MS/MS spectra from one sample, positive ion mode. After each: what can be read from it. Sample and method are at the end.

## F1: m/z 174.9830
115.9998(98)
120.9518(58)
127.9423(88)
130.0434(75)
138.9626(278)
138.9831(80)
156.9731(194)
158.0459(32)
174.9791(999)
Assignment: Reads as inorganic or metal-containing ion. (p = 0.80). RT = 4.5 min

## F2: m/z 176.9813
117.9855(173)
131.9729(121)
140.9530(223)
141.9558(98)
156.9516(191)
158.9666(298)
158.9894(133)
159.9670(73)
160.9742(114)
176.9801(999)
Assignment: Reads as inorganic or metal-containing ion. This scan alone may not settle the call. (p = 0.78). RT = 4.6 min

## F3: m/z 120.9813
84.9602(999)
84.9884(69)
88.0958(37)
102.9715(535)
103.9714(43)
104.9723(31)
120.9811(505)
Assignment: Reads as inorganic or metal-containing ion. This scan alone may not settle the call. (p = 0.73). RT = 4.6 min

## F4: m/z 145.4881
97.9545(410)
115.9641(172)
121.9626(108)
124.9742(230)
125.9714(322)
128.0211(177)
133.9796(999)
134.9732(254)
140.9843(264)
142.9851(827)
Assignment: Reads as inorganic or metal-containing ion. This scan alone may not settle the call. (p = 0.71). RT = 4.6 min

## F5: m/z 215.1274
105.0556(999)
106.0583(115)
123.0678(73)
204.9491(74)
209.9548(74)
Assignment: Formula candidates: C11H19O4+, score 0.25; C12H15N4+, score 0.12. RT = 4.7 min

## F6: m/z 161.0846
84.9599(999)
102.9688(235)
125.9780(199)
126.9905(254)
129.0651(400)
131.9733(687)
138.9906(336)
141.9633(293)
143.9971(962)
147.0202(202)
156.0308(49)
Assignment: Reads as calcium adduct ion (CaC6H17O2+). (p = 0.65). RT = 4.7 min

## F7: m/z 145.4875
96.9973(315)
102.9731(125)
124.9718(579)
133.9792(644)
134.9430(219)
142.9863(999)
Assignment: Reads as inorganic or metal-containing ion. (p = 0.80). RT = 4.8 min

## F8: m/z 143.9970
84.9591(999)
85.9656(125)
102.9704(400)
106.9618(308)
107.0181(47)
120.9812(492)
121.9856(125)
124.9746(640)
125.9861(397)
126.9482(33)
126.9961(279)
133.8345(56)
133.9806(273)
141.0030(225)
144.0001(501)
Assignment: Reads as inorganic or metal-containing ion. (p = 0.80). RT = 4.8 min

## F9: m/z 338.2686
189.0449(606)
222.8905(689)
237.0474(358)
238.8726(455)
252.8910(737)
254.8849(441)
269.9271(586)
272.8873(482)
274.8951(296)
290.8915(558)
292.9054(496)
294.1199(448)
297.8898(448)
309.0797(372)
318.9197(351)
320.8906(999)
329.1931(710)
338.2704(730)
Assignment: Best ion formula, uncertain: C18H37NNaO3+. This ion alone may not settle the call. Some main peaks are unassigned, so the spectrum may be mixed. RT = 4.9 min

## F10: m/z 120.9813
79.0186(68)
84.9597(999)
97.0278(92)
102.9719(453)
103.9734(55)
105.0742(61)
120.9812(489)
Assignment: Reads as inorganic or metal-containing ion. This scan alone may not settle the call. (p = 0.56). RT = 4.9 min

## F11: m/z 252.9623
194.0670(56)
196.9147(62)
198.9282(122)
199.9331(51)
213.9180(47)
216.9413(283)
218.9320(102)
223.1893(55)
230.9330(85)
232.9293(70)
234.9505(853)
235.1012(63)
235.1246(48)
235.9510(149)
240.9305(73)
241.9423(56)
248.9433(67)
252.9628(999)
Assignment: Reads as inorganic or metal-containing ion. (p = 0.80). RT = 4.9 min

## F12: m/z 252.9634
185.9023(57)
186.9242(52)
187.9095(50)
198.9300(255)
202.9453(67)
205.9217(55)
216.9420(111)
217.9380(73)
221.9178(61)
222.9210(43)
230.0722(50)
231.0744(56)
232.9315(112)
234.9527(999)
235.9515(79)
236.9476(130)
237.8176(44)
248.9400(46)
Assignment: Reads as inorganic or metal-containing ion. This scan alone may not settle the call. (p = 0.74). RT = 4.9 min

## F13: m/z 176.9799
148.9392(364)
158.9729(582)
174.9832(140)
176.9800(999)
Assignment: Reads as inorganic or metal-containing ion. This scan alone may not settle the call. (p = 0.78). RT = 4.9 min

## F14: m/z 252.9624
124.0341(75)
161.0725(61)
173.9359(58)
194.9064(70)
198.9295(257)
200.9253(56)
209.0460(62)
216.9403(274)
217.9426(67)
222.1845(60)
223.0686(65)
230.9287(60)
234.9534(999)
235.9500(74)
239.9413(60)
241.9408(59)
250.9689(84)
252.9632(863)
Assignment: Reads as inorganic or metal-containing ion. (p = 0.80). RT = 4.9 min

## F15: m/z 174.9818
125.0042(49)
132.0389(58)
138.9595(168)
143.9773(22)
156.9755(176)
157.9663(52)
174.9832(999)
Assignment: Reads as inorganic or metal-containing ion. (p = 0.80). RT = 5.0 min

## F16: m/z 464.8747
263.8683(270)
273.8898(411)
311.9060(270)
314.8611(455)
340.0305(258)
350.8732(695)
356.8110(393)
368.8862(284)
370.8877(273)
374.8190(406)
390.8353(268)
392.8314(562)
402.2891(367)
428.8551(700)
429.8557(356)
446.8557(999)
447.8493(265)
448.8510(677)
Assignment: Neutral losses: NH3 to 447.8493, 2 H2O to 428.8551. RT = 5.0 min

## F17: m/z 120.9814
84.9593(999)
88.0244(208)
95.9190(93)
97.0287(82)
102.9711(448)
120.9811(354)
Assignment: Reads as inorganic or metal-containing ion. This scan alone may not settle the call. (p = 0.74). RT = 5.0 min

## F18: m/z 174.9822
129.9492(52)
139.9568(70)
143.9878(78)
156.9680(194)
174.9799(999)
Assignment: Reads as inorganic or metal-containing ion. This scan alone may not settle the call. (p = 0.78). RT = 5.0 min

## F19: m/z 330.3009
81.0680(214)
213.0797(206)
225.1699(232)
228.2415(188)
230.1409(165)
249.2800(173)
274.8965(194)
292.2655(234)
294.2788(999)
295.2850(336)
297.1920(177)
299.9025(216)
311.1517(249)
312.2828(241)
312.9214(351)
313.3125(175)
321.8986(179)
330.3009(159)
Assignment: Best ion formula, uncertain: C19H40NO3+. Some main peaks are unassigned, so the spectrum may be mixed. RT = 5.0 min

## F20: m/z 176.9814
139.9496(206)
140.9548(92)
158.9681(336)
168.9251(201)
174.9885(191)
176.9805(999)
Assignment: Reads as inorganic or metal-containing ion. This scan alone may not settle the call. (p = 0.78). RT = 5.0 min

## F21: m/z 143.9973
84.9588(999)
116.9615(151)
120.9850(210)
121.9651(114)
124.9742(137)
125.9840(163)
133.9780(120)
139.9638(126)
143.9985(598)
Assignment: Reads as inorganic or metal-containing ion. (p = 0.80). RT = 5.0 min

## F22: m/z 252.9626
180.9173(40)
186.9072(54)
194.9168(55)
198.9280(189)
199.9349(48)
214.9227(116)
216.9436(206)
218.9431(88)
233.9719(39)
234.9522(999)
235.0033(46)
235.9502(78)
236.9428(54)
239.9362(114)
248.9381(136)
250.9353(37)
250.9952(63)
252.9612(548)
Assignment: Reads as inorganic or metal-containing ion. (p = 0.80). RT = 5.0 min

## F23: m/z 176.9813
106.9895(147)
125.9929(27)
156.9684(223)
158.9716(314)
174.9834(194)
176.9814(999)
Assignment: Reads as inorganic or metal-containing ion. This scan alone may not settle the call. (p = 0.77). RT = 5.0 min

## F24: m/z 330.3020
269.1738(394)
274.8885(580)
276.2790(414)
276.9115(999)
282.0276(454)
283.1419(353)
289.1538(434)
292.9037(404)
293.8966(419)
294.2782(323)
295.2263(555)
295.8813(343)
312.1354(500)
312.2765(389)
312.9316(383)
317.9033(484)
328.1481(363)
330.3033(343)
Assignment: Best ion formula, uncertain: C19H40NO3+. This scan alone may not settle the call. Some main peaks are unassigned, so the spectrum may be mixed. RT = 5.0 min

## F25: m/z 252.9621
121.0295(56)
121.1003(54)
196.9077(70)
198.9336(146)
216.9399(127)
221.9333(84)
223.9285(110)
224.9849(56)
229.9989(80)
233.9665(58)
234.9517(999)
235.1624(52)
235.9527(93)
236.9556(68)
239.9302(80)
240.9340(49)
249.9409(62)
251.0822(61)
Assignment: Reads as inorganic or metal-containing ion. (p = 0.80). RT = 5.1 min

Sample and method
Organism: Homo sapiens
MS platform: maXis
Preparation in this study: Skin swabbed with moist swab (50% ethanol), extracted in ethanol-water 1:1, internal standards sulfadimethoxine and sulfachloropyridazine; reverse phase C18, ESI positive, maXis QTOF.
Method: C18 reverse phase, ESI positive, maXis
Material: facial skin swab
Extract: ethanol-water 1:1
Clinical group: healthy
Dataset: Shiseido skin samples
